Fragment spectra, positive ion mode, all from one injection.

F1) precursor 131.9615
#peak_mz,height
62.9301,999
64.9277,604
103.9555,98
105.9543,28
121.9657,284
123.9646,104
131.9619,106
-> Likely inorganic or metal-containing ion. Eluted at 12.0 min.

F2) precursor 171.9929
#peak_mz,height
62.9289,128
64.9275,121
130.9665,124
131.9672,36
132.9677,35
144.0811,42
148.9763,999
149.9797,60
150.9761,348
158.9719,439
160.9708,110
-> Likely inorganic or metal-containing ion. Eluted at 12.1 min.

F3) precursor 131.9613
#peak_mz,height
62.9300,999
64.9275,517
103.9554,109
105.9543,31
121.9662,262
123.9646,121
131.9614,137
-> Likely inorganic or metal-containing ion. Eluted at 13.1 min.

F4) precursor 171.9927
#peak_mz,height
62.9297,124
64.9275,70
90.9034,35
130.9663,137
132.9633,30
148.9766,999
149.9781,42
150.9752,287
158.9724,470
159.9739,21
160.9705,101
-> Likely inorganic or metal-containing ion. Eluted at 13.2 min.

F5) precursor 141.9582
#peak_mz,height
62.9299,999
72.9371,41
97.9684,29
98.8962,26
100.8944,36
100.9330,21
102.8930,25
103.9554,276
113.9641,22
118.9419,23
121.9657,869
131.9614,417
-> Likely inorganic or metal-containing ion. Eluted at 13.2 min.

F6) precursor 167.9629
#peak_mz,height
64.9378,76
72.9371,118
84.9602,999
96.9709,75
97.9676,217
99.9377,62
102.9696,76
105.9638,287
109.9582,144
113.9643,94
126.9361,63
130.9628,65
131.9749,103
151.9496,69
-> Likely inorganic or metal-containing ion. Eluted at 13.2 min.

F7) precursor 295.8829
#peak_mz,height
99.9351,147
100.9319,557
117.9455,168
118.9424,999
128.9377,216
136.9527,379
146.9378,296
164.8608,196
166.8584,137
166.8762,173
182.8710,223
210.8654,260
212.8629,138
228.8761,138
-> Likely inorganic or metal-containing ion. Eluted at 13.2 min.

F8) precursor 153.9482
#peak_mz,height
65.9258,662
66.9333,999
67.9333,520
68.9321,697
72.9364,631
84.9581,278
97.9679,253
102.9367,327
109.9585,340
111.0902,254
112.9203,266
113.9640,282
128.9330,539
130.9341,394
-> Likely inorganic or metal-containing ion. Eluted at 13.2 min.

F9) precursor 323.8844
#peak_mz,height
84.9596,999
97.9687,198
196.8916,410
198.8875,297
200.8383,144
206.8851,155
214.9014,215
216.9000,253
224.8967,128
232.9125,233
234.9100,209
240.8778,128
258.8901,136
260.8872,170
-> Likely inorganic or metal-containing ion. Eluted at 13.2 min.

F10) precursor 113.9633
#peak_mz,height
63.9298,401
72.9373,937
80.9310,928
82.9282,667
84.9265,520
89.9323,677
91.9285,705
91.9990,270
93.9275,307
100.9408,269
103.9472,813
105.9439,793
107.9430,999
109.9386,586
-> Likely inorganic or metal-containing ion. Eluted at 13.2 min.

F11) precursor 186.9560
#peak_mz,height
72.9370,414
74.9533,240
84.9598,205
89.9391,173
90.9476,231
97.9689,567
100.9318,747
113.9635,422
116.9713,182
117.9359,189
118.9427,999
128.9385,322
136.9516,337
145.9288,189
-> Likely inorganic or metal-containing ion. Eluted at 13.5 min.

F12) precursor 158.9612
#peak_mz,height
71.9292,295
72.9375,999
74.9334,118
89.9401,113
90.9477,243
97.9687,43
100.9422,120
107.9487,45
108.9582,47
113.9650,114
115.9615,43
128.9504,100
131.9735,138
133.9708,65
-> Likely inorganic or metal-containing ion. Eluted at 13.5 min.

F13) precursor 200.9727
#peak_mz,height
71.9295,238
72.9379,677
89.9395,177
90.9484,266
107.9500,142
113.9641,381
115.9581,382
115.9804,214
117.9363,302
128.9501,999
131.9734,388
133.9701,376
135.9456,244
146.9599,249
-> Likely inorganic or metal-containing ion. Eluted at 13.6 min.

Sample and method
Source given for the study: food metagenome
Acquired on: maXis
Preparation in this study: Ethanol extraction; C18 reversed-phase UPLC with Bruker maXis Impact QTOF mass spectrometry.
Method: C18 RP-UPLC, Bruker maXis Impact QTOF
Extract: ethanol
Material: food
Study: ONR - Human Diet - QTOF
Keywords: food
MassIVE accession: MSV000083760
